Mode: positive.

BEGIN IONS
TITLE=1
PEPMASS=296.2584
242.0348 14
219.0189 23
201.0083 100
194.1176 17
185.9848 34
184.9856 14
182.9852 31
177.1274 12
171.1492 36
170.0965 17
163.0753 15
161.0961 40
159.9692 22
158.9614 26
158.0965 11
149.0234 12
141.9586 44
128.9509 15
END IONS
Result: Ion formula C18H34NO2+; adduct and structure open. This scan alone may not settle the call. Much of the strong signal is not assigned to this ion.

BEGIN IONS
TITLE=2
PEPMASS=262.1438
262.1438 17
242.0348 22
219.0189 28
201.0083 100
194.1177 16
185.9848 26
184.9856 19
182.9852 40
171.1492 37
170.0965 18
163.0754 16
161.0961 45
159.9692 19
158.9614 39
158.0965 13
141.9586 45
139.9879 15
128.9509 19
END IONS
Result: Best ion formula, uncertain: C15H20NO3+. This scan alone may not settle the call. Much of the strong signal is not assigned to this ion.

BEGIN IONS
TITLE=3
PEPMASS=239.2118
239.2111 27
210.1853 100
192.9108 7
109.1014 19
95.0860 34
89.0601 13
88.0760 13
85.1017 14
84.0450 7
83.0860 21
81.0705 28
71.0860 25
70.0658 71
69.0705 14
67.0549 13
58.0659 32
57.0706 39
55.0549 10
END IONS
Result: Best ion formula, uncertain: C14H27N2O+. Estimated probability 0.61. CE 30.
Peak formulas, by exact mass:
  239.2111 precursor
  210.1853 C13H24NO+ (CH3N lost)
  109.1014 C8H13+ (C6H14N2O lost)
  95.0860 C7H11+ (C7H16N2O lost)
  88.0760 C4H10NO+ (C10H17N lost)
  85.1017 C6H13+ (C8H14N2O lost)
  84.0450 C4H6NO+ (C10H21N lost)
  83.0860 C6H11+ (C8H16N2O lost)
  81.0705 C6H9+ (C8H18N2O lost)
  71.0860 C5H11+ (C9H16N2O lost)
  70.0658 C4H8N+ (C10H19NO lost)
  69.0705 C5H9+ (C9H18N2O lost)
  67.0549 C5H7+ (C9H20N2O lost)
  58.0659 C3H8N+ (C11H19NO lost)
  57.0706 C4H9+ (C10H18N2O lost)
  55.0549 C4H7+ (C10H20N2O lost)

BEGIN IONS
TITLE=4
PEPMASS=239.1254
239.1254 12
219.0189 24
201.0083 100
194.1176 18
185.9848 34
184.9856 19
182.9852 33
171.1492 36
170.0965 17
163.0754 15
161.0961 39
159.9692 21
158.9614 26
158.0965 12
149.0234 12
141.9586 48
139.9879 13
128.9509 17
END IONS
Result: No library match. Formula: undetermined. Low-mass fragments fit 170.0965 C12H12N+, 158.0965 C11H12N+.

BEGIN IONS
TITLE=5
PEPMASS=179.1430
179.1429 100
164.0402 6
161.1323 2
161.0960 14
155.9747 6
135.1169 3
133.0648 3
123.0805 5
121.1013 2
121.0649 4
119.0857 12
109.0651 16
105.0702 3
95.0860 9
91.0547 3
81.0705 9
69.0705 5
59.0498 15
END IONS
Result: Ion C12H19O+, likely [M+H]+ of C12H18O; structure open. Estimated probability 0.87. CE 30.
Peak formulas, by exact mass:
  179.1429 precursor
  161.1323 C12H17+ (H2O lost)
  135.1169 C10H15+ (C2H4O lost)
  123.0805 C8H11O+ (C4H8 lost)
  121.1013 C9H13+ (C3H6O lost)
  121.0649 C8H9O+ (C4H10 lost)
  119.0857 C9H11+ (C3H8O lost)
  109.0651 C7H9O+ (C5H10 lost)
  105.0702 C8H9+ (C4H10O lost)
  95.0860 C7H11+ (C5H8O lost)
  91.0547 C7H7+ (C5H12O lost)
  81.0705 C6H9+ (C6H10O lost)
  69.0705 C5H9+ (C7H10O lost)
  59.0498 C3H7O+ (C9H12 lost)

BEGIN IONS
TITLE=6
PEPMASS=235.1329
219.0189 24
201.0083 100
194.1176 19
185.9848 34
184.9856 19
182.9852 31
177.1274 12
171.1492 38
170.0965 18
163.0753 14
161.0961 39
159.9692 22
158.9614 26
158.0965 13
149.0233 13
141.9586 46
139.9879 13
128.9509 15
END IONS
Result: Best ion formula, uncertain: C14H19O3+. Much of the strong signal is not assigned to this ion.

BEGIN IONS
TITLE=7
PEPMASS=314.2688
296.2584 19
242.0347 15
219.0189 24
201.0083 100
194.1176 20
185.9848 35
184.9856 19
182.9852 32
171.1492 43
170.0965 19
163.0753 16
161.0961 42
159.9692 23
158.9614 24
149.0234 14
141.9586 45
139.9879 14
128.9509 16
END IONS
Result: Ion formula C18H36NO3+; adduct and structure open. This scan alone may not settle the call. Much of the strong signal is not assigned to this ion.

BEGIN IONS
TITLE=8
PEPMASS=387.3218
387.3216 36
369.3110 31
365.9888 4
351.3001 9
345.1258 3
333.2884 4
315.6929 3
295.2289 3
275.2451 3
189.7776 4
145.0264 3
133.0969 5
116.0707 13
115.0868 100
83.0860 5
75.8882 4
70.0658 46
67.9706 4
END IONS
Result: Tentatively 3-hydroxyhexadecanoyl ornithine, CCCCCCCCCCCCCC(O)CC(=O)NC(CCCN)C(=O)O or a related isomer (C21H42N2O4, [M+H]+). Likely class: Carboxylic acids and derivatives. Estimated probability 0.55. CE 30.
Structure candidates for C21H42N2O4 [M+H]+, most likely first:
  3-hydroxyhexadecanoyl ornithine, CCCCCCCCCCCCCC(O)CC(=O)NC(CCCN)C(=O)O: 0.55
  not listed: 0.45
Peak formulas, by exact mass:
  387.3216 precursor
  133.0969 C5H13N2O2+
  116.0707 C5H10NO2+
  115.0868 C5H11N2O+
  83.0860 C6H11+
  70.0658 C4H8N+
